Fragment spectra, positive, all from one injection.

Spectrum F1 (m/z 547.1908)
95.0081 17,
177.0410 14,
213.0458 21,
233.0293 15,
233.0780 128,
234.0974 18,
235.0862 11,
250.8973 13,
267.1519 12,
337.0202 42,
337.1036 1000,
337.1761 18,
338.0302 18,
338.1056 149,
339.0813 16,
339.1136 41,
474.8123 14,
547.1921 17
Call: Candidate ion formulas, none certain: C26H31N2O11+ 0.10. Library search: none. RT 1.7 min.

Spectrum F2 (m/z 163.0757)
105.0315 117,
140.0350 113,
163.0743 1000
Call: Composition C10H11O2+; not identified further. This scan alone may not settle the call. RT 2.0 min.

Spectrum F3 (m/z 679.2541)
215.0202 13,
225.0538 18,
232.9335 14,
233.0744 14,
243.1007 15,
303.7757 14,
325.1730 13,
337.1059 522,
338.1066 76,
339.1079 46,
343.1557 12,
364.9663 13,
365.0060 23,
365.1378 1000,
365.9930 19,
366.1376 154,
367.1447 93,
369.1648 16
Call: Candidate ion formulas, none certain: C26H48O18P+ 0.09. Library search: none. RT 1.8 min.

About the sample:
Acquired on: maXis
Method: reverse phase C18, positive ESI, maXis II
Run type: blank
Data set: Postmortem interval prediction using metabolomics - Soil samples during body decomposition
